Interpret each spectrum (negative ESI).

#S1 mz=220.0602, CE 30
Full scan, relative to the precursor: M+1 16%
dominant [above 30% of base peak]: [120.044 [C7H6NO- loss of C4H4O3]; 176.070 [C10H10NO2- loss of CO2]]
intermediate [10-30%]: [94.028 [C5H4NO- loss of C6H6O3]]
minor [below 10%]: [69.033 [C4H5O- loss of C7H5NO3]; 146.023; 220.060 [C11H10NO4- precursor]]
Result: Tentative composition C11H10NO4-. tR 1.9 min.

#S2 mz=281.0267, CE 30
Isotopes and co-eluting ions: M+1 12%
dominant [above 30% of base peak]: [85.028 [C4H5O2- loss of C6H5NaO6]; 129.018 [C5H5O4- loss of C5H5NaO4]]
minor [below 10%]: [201.100]
Result: Tentative composition C10H10NaO8-. This ion alone may not settle the call. tR 1.8 min.

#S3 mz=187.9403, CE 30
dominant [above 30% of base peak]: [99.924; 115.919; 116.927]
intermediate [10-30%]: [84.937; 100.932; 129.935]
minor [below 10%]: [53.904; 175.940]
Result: Likely inorganic or metal-containing ion. tR 1.9 min.

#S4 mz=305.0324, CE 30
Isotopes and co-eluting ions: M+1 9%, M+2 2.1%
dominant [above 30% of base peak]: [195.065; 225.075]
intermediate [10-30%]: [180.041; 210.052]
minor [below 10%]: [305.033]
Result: Precursor loses SO3 to 225.075. Candidate ion formulas, none certain: C11H13O8S- 0.56; C11H15O6P2- 0.42. Top candidate: [M-H]- of C11H14O8S. Assuming C11H13O8S-: fragments: 225.075 C11H13O5-, 195.065 C10H11O4-. tR 1.8 min.

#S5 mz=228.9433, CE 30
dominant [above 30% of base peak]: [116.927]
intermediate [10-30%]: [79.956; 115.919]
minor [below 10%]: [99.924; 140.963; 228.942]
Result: Likely inorganic or metal-containing ion. tR 1.8 min.

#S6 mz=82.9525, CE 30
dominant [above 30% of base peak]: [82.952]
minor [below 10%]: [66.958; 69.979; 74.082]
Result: Likely inorganic or metal-containing ion. This scan alone may not settle the call. tR 1.8 min.

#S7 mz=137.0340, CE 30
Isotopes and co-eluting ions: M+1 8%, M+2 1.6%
dominant [above 30% of base peak]: [93.044 [C5H5N2- loss of CO2]]
intermediate [10-30%]: [137.034 [C6H5N2O2- precursor]]
minor [below 10%]: [135.044]
Result: Tentative composition C6H5N2O2-. tR 1.9 min.
Chance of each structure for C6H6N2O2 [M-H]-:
- Urocanic acid, O=C(O)C=Cc1cnc[nH]1 (0.23)
- none of these (0.77)

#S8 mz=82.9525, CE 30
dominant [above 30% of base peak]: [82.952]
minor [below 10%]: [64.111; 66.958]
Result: Likely inorganic or metal-containing ion. This scan alone may not settle the call. tR 1.7 min.

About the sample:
Sample origin: Homo sapiens
Instrument: Thermo Q Exactive Plus Orbitrap
Method: HILIC, negative mode
Material: jejunum lumen supernatant
Time: time point 8
This injection: factor: Time point 8
Project: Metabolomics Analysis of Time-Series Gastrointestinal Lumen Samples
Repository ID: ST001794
